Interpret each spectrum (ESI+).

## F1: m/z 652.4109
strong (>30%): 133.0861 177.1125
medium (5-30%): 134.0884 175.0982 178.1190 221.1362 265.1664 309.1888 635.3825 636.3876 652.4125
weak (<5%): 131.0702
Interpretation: Likely HO-PEG14-OH, OCCOCCOCCOCCOCCOCCOCCOCCOCCOCCOCCOCCOCCOCCO (C28H58O15, [M+NH4]+). Retention 198 s.
Chance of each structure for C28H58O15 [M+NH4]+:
  0.83 HO-PEG14-OH, OCCOCCOCCOCCOCCOCCOCCOCCOCCOCCOCCOCCOCCOCCO
  0.17 other
Peaks:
  652.4125 C28H62NO15+ precursor
  635.3825 C28H59O15+
  177.1125 C8H17O4+
  133.0861 C6H13O3+
  131.0702 C6H11O3+

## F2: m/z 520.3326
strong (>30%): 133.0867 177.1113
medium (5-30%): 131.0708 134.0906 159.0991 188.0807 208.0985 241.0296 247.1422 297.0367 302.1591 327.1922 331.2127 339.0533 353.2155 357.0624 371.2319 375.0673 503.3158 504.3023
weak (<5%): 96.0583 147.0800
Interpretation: Likely undecaethylene glycol, OCCOCCOCCOCCOCCOCCOCCOCCOCCOCCOCCO (C22H46O12, [M+NH4]+). Retention 186 s.
Chance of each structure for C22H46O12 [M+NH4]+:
  0.85 undecaethylene glycol, OCCOCCOCCOCCOCCOCCOCCOCCOCCOCCOCCO
  0.15 other
Peaks:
  504.3023 C21H46NO12+
  177.1113 C8H17O4+
  147.0800 C10H11O+
  133.0867 C6H13O3+
  131.0708 C6H11O3+

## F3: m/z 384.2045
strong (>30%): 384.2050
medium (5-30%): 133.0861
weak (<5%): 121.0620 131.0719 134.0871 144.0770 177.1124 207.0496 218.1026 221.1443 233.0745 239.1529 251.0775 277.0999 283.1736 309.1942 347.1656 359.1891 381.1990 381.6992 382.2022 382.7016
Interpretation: Fragments with one fitting formula: 144.0770 C5H10N3O2+, 133.0861 C6H13O3+. Commonly read as 133.0861 (polyethylene glycol unit), though other structures fit. No formula scored well. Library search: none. Retention 206 s.

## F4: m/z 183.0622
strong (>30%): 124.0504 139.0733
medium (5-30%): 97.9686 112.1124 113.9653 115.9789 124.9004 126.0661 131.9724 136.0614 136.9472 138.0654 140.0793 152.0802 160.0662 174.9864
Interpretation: Losses from the precursor: CO2 to 139.0733. Fragments with one fitting formula: 136.0614 C5H6N5+, 126.0661 C5H8N3O+, 124.0504 C5H6N3O+. No formula scored well. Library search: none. Retention 167 s.

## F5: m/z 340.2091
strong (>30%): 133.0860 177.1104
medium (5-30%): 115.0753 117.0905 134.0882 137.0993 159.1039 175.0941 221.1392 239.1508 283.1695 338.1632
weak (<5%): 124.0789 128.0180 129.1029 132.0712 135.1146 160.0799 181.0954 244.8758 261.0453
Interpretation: Fragments with one fitting formula: 133.0860 C6H13O3+, 117.0905 C6H13O2+, 115.0753 C6H11O2+. Commonly read as 133.0860 (polyethylene glycol unit), though other structures fit. No formula scored well. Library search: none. Retention 202 s.

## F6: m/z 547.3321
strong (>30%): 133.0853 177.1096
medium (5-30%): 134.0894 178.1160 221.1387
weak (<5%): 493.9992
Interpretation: Tentatively dodecaethylene glycol, OCCOCCOCCOCCOCCOCCOCCOCCOCCOCCOCCOCCO or a related isomer (C24H50O13, [M+H]+). Another ion of the same compound would help confirm this. Retention 190 s.
Peaks:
  221.1387 C10H21O5+
  133.0853 C6H13O3+

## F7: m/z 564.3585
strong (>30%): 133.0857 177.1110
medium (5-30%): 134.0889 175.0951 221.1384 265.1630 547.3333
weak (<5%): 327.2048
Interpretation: Likely dodecaethylene glycol, OCCOCCOCCOCCOCCOCCOCCOCCOCCOCCOCCOCCO (C24H50O13, [M+NH4]+). Retention 190 s.
Chance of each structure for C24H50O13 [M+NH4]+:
  0.88 dodecaethylene glycol, OCCOCCOCCOCCOCCOCCOCCOCCOCCOCCOCCOCCO
  0.12 other
Peaks:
  547.3333 C24H51O13+
  221.1384 C10H21O5+
  177.1110 C8H17O4+
  133.0857 C6H13O3+

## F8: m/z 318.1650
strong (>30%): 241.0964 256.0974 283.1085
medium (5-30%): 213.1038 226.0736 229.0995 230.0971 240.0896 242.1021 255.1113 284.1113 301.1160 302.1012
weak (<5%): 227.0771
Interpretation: Probably not a sample metabolite as such: calcium adduct ion, CaC13H30N2O2S+. Retention 197 s.

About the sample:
Species named by the depositors: Chordata
Mass spectrometer: maXis
Animal group: birds
Extract: methanol (100%)
Method: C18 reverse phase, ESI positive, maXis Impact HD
Health: no disease reported
Material: feces (bile acid extract)
Study: TEST Bile Acids
